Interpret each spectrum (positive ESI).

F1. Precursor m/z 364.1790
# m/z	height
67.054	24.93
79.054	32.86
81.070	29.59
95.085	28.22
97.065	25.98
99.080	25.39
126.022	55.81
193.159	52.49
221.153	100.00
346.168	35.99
C16H30NO6S+; most likely C16H29NO6S as [M+H]+. No structure assigned. This scan alone may not settle the call. Observed at 4.7 min.
Annotated peaks: 346.168: C16H28NO5S+ (H2O lost) | 221.153: C14H21O2+ | 193.159: C13H21O+ | 126.022: C2H8NO3S+ | 99.080: C6H11O+ | 97.065: C6H9O+ | 95.085: C7H11+ | 81.070: C6H9+ | 79.054: C6H7+ | 67.054: C5H7+
Chance of each structure for C16H29NO6S [M+H]+: CCCCCC(=O)CCC(=O)CCCCC(=O)NCCS(=O)(=O)O (in silico): 12% | CCCCCC(=O)CCCC(=O)CCCC(=O)NCCS(=O)(=O)O (in silico): 3% | other: 85%

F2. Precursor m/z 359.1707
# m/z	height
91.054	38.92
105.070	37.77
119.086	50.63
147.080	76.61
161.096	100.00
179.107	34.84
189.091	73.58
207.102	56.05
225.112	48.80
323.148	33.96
C17H27O8+; most likely C17H26O8 as [M+H]+. No structure assigned. Observed at 4.7 min.
Annotated peaks: 323.148: C17H23O6+ (2 H2O lost) | 225.112: C12H17O4+ | 207.102: C12H15O3+ | 189.091: C12H13O2+ | 179.107: C11H15O2+ | 161.096: C11H13O+ | 147.080: C10H11O+ | 119.086: C9H11+ | 105.070: C8H9+ | 91.054: C7H7+

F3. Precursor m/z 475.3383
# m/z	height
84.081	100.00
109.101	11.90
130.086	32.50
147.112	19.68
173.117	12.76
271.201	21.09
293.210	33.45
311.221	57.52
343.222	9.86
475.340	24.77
Best ion formula, uncertain: C24H47N2O7+. Observed at 4.8 min.
Annotated peaks: 475.340: C24H47N2O7+ (precursor) | 343.222: C17H31N2O5+ | 311.221: C18H31O4+ | 271.201: C14H27N2O3+ | 173.117: C9H17O3+ | 147.112: C6H15N2O2+ | 130.086: C6H12NO2+ | 109.101: C8H13+ | 84.081: C5H10N+

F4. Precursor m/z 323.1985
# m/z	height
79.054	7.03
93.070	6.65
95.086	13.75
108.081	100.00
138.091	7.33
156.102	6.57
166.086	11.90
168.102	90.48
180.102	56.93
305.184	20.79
Best ion formula, uncertain: C17H27N2O4+. Observed at 4.8 min.
Annotated peaks: 180.102: C10H14NO2+ | 168.102: C9H14NO2+ | 166.086: C9H12NO2+ | 156.102: C8H14NO2+ | 138.091: C8H12NO+ | 108.081: C7H10N+ | 95.086: C7H11+ | 93.070: C7H9+ | 79.054: C6H7+

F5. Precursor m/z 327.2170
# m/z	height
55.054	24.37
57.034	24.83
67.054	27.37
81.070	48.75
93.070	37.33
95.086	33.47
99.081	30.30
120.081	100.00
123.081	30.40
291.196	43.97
Precursor loses 2 H2O to 291.196. Small ions: 123.081 C8H11O+, 120.081 C8H10N+, 99.081 C6H11O+, 95.086 C7H11+, 93.070 C7H9+, 81.070 C6H9+, 67.054 C5H7+, 57.034 C3H5O+, 55.054 C4H7+. Commonly read as 120.081 (phenylalanine immonium), though other structures fit. Observed at 4.8 min.

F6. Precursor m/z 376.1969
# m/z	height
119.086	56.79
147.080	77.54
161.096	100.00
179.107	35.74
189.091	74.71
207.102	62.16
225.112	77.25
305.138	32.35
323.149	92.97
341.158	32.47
Best ion formula, uncertain: C17H30NO8+. Observed at 4.8 min.
Annotated peaks: 341.158: C17H25O7+ (H2O + NH3 lost) | 323.149: C17H23O6+ (2 H2O + NH3 lost) | 305.138: C17H21O5+ (H9NO3 lost) | 225.112: C12H17O4+ | 189.091: C12H13O2+ | 179.107: C11H15O2+ | 161.096: C11H13O+ | 147.080: C10H11O+ | 119.086: C9H11+

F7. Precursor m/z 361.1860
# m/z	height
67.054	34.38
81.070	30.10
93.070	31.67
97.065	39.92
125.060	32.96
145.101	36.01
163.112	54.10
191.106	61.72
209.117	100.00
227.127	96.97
C17H29O8+; most likely C17H28O8 as [M+H]+. No structure assigned. Observed at 4.8 min.
Annotated peaks: 227.127: C12H19O4+ | 209.117: C12H17O3+ | 191.106: C12H15O2+ | 163.112: C11H15O+ | 145.101: C11H13+ | 125.060: C7H9O2+ | 97.065: C6H9O+ | 93.070: C7H9+ | 81.070: C6H9+ | 67.054: C5H7+

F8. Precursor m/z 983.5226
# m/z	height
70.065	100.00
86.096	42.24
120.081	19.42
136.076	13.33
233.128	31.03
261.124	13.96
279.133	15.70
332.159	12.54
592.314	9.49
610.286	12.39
Small ions: 136.076 C8H10NO+, 120.081 C8H10N+, 86.096 C5H12N+, 70.065 C4H8N+. Commonly read as 120.081 (phenylalanine immonium), 86.096 (leucine or isoleucine immonium), 70.065 (proline immonium), though other structures fit. Observed at 4.8 min.

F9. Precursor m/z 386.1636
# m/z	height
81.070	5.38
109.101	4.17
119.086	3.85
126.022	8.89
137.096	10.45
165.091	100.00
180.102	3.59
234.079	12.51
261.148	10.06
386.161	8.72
Tentatively alpha-CEHC taurine, Cc1c(C)c2c(c(C)c1O)CCC(C)(CCC(=O)NCCS(=O)(=O)O)O2 (C18H27NO6S, [M+H]+). Observed at 4.9 min.
Annotated peaks: 386.161: C18H28NO6S+ (precursor) | 261.148: C16H21O3+ | 234.079: C9H16NO4S+ | 165.091: C10H13O2+ | 137.096: C9H13O+ | 126.022: C2H8NO3S+ | 109.101: C8H13+ | 81.070: C6H9+
Chance of each structure for C18H27NO6S [M+H]+: alpha-CEHC taurine, Cc1c(C)c2c(c(C)c1O)CCC(C)(CCC(=O)NCCS(=O)(=O)O)O2: 65% | other: 35%

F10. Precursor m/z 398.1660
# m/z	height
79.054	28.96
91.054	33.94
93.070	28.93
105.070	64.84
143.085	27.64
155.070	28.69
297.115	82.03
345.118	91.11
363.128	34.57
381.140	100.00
Best ion formula, uncertain: C15H28NO11+. Observed at 4.9 min.
Annotated peaks: 381.140: C15H25O11+ (NH3 lost) | 363.128: C15H23O10+ (H2O + NH3 lost) | 345.118: C15H21O9+ (2 H2O + NH3 lost) | 155.070: C8H11O3+ | 143.085: C11H11+ | 105.070: C8H9+ | 93.070: C7H9+ | 91.054: C7H7+ | 79.054: C6H7+

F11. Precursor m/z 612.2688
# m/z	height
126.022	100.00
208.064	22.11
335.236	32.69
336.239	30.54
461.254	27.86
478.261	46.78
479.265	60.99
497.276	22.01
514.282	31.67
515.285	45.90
C26H47N2O10S2+; most likely C26H43NO10S2 as [M+NH4]+. No structure assigned. The selected precursor is its M+1 isotope peak. Observed at 4.9 min.

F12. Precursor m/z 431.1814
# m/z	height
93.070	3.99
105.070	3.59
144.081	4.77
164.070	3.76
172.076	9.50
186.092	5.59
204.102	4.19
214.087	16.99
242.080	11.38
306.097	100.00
Best ion formula, uncertain: C22H27N2O7+. Observed at 4.9 min.
Annotated peaks: 306.097: C15H16NO6+ | 242.080: C14H12NO3+ | 214.087: C13H12NO2+ | 204.102: C12H14NO2+ | 186.092: C12H12NO+ | 172.076: C11H10NO+ | 144.081: C10H10N+

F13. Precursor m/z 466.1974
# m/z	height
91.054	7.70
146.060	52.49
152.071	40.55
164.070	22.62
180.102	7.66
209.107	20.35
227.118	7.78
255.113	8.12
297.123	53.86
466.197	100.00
Best ion formula, uncertain: C25H28N3O6+. Observed at 5.0 min.
Annotated peaks: 466.197: C25H28N3O6+ (precursor) | 297.123: C17H17N2O3+ | 255.113: C15H15N2O2+ | 227.118: C14H15N2O+ | 209.107: C14H13N2+ | 180.102: C10H14NO2+ | 164.070: C9H10NO2+ | 152.071: C8H10NO2+ | 146.060: C9H8NO+ | 91.054: C7H7+

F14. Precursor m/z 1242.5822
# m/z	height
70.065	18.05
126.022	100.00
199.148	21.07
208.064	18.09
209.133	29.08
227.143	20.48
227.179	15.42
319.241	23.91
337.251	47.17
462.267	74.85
Small ions: 70.065 C4H8N+. Commonly read as 70.065 (proline immonium), though other structures fit. Observed at 5.0 min.

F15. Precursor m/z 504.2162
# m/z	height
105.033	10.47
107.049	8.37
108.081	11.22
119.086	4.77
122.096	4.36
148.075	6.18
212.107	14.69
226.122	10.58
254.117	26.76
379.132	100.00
Small ions: 108.081 C7H10N+, 107.049 C7H7O+. Ranked ion formulas (unconfirmed): C33H30NO4+ (score 0.40, explains 97%); C25H34N3O6S+ (score 0.11, explains 100%). Observed at 5.0 min.

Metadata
Species: Mus musculus
Acquired on: Q Exactive
Title: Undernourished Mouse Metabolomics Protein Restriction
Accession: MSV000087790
